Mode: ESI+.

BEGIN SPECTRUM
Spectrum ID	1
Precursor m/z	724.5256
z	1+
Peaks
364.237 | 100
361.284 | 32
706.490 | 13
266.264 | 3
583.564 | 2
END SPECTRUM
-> Tentative composition C41H75NO7P+. This scan alone may not settle the call. Retention time: 1207 s.
Peaks: 706.490 = C41H71O7P+•

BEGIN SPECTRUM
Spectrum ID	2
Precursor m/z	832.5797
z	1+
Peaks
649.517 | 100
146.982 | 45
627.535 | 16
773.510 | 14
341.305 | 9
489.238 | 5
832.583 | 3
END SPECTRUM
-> A weak lead: PC 38:4, C46H84NO8P, [M+Na]+. Retention time: 1247 s.
Peaks: 146.982 = C2H5NaO4P+; 341.305 = C21H41O3+; 489.238 = C25H39NaO6P+; 627.535 = C41H71O4+; 773.510 = C43H75NaO8P+ (C3H9N lost); 832.583 = C46H84NNaO8P+ (precursor)

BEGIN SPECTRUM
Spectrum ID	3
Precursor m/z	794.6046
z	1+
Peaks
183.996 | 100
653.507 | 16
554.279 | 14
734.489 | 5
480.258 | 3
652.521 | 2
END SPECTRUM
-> Tentative composition C46H85NO7P+. Another ion of the same compound would help confirm this. Retention time: 1260 s.

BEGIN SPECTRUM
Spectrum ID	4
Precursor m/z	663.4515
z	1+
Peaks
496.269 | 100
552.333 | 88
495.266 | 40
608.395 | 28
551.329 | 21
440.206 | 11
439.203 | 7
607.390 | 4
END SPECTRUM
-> Likely Tris(2,4-di-tert-butylphenyl)phosphate, CC(C)(C)c1ccc(OP(=O)(Oc2ccc(C(C)(C)C)cc2C(C)(C)C)Oc2ccc(C(C)(C)C)cc2C(C)(C)C)c(C(C)(C)C)c1 (C42H63O4P, [M+H]+). Retention time: 1261 s.

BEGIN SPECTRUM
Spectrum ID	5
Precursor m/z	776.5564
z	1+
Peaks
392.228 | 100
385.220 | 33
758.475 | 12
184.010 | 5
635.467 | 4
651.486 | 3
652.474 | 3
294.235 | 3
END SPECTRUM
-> The ion is C45H79NO7P+. This scan alone may not settle the call. Retention time: 1285 s.

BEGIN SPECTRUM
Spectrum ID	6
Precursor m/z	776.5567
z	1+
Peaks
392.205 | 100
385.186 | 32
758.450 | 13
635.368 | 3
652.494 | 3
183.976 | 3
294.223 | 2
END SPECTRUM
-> The ion is C45H79NO7P+. This scan alone may not settle the call. Retention time: 1294 s.

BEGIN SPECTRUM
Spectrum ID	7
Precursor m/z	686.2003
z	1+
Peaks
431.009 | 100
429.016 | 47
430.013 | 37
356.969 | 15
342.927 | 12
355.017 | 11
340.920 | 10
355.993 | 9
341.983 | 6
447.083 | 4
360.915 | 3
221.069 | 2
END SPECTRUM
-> Likely siloxane background ion. This scan alone may not settle the call. Retention time: 1296 s.

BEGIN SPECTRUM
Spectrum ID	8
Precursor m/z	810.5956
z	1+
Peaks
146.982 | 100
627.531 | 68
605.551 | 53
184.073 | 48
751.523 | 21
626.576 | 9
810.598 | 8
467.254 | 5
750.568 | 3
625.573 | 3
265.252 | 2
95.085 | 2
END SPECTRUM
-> The ion is C44H86NNaO8P+. This scan alone may not settle the call. Retention time: 1318 s.
Peaks: 146.982 = C2H5NaO4P+; 467.254 = C23H41NaO6P+; 605.551 = C39H73O4+; 751.523 = C41H77NaO8P+ (C3H9N lost); 810.598 = C44H86NNaO8P+ (precursor)

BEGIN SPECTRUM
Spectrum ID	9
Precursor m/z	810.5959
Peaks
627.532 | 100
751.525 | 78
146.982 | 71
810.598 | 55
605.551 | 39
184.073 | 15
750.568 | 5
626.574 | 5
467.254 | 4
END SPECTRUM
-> Tentative composition C44H86NNaO8P+. This scan alone may not settle the call. Retention time: 1327 s.
Peaks: 146.982 = C2H5NaO4P+; 467.254 = C23H41NaO6P+; 605.551 = C39H73O4+; 751.525 = C41H77NaO8P+ (C3H9N lost); 810.598 = C44H86NNaO8P+ (precursor)

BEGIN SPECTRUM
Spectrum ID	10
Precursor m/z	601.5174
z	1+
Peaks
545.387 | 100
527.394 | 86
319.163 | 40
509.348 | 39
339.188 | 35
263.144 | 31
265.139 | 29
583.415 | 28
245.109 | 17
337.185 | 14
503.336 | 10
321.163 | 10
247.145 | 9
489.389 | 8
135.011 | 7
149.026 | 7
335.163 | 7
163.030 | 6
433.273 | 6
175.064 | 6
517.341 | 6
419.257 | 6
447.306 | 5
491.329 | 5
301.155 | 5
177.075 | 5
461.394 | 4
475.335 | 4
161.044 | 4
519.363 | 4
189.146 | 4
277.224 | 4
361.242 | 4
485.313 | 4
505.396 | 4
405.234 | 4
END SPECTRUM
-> Tentative composition C39H69O4+. This scan alone may not settle the call. Much of the strong signal is not assigned to this ion. Retention time: 1344 s.

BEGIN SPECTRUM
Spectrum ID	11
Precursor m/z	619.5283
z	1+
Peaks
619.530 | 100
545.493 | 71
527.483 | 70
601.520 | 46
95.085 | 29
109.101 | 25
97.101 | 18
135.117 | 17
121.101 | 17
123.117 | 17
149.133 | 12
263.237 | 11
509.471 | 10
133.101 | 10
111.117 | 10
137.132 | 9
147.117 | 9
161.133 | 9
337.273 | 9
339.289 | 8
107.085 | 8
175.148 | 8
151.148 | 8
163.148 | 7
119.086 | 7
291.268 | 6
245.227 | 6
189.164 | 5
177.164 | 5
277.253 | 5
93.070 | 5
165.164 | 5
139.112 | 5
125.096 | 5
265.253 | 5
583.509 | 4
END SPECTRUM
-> C39H71O5+; most likely C39H70O5 as [M+H]+. No structure assigned. Retention time: 1346 s.
Peaks: 93.070 = C7H9+; 95.085 = C7H11+; 97.101 = C7H13+; 107.085 = C8H11+; 109.101 = C8H13+; 111.117 = C8H15+; 119.086 = C9H11+; 121.101 = C9H13+; 123.117 = C9H15+; 125.096 = C8H13O+; 133.101 = C10H13+; 135.117 = C10H15+; 137.132 = C10H17+; 139.112 = C9H15O+; 147.117 = C11H15+; 149.133 = C11H17+; 151.148 = C11H19+; 161.133 = C12H17+; 163.148 = C12H19+; 165.164 = C12H21+; 175.148 = C13H19+; 177.164 = C13H21+; 189.164 = C14H21+; 245.227 = C18H29+; 263.237 = C18H31O+; 265.253 = C18H33O+; 277.253 = C19H33O+; 291.268 = C20H35O+; 337.273 = C21H37O3+; 339.289 = C21H39O3+; 509.471 = C36H61O+; 527.483 = C36H63O2+ (C3H8O3 lost); 545.493 = C36H65O3+ (C3H6O2 lost); 583.509 = C39H67O3+ (2 H2O lost); 601.520 = C39H69O4+ (H2O lost); 619.530 = C39H71O5+ (precursor)

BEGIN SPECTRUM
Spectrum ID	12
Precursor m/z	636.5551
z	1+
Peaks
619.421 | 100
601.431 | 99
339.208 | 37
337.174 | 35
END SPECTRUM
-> The ion is C39H74NO5+. This scan alone may not settle the call. Much of the strong signal is not assigned to this ion. Retention time: 1350 s.

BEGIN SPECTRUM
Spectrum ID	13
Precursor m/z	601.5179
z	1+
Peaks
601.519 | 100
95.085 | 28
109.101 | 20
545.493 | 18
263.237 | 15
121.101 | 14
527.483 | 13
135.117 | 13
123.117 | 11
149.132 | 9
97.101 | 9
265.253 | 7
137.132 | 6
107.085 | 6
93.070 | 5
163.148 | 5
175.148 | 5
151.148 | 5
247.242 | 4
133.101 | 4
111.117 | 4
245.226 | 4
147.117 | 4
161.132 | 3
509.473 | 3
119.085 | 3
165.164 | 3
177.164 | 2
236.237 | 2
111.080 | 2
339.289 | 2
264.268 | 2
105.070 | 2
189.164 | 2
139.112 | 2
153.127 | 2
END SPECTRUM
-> Tentative composition C39H69O4+. Retention time: 1352 s.
Peaks: 93.070 = C7H9+; 95.085 = C7H11+; 97.101 = C7H13+; 105.070 = C8H9+; 107.085 = C8H11+; 109.101 = C8H13+; 111.080 = C7H11O+; 111.117 = C8H15+; 119.085 = C9H11+; 121.101 = C9H13+; 123.117 = C9H15+; 133.101 = C10H13+; 135.117 = C10H15+; 137.132 = C10H17+; 139.112 = C9H15O+; 147.117 = C11H15+; 149.132 = C11H17+; 151.148 = C11H19+; 153.127 = C10H17O+; 161.132 = C12H17+; 163.148 = C12H19+; 165.164 = C12H21+; 175.148 = C13H19+; 177.164 = C13H21+; 189.164 = C14H21+; 245.226 = C18H29+; 247.242 = C18H31+; 263.237 = C18H31O+; 265.253 = C18H33O+; 339.289 = C21H39O3+; 509.473 = C36H61O+ (C3H8O3 lost); 527.483 = C36H63O2+ (C3H6O2 lost); 545.493 = C36H65O3+ (C3H4O lost); 601.519 = C39H69O4+ (precursor)

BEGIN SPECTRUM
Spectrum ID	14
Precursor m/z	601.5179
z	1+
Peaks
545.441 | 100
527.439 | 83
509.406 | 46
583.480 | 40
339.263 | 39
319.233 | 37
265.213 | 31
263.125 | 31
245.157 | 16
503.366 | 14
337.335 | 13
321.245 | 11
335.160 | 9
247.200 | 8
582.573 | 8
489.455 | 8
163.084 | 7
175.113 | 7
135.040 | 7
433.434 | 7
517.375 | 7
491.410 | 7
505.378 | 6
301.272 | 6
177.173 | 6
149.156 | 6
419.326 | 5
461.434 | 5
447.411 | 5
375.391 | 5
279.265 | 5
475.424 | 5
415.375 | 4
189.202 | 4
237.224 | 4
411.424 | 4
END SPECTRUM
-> Tentative composition C39H69O4+. This scan alone may not settle the call. Much of the strong signal is not assigned to this ion. Retention time: 1352 s.

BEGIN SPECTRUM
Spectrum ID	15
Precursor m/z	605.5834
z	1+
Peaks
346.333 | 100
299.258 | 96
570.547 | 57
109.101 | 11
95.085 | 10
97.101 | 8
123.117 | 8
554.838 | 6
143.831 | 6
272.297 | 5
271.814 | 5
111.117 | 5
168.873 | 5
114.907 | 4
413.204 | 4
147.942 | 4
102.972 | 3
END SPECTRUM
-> Losses from the precursor: H2O + NH3 to 570.547. Fragments with one fitting formula: 123.117 C9H15+, 109.101 C8H13+, 97.101 C7H13+, 95.085 C7H11+. Retention time: 1356 s.

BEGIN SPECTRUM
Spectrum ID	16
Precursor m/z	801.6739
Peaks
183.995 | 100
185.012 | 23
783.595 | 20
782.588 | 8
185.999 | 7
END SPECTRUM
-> Tentative composition C46H92N2O6P+. The selected precursor is its M+2 isotope peak. Retention time: 1357 s.

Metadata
Source: Homo sapiens
Instrument: LTQ Velos ETD
Sample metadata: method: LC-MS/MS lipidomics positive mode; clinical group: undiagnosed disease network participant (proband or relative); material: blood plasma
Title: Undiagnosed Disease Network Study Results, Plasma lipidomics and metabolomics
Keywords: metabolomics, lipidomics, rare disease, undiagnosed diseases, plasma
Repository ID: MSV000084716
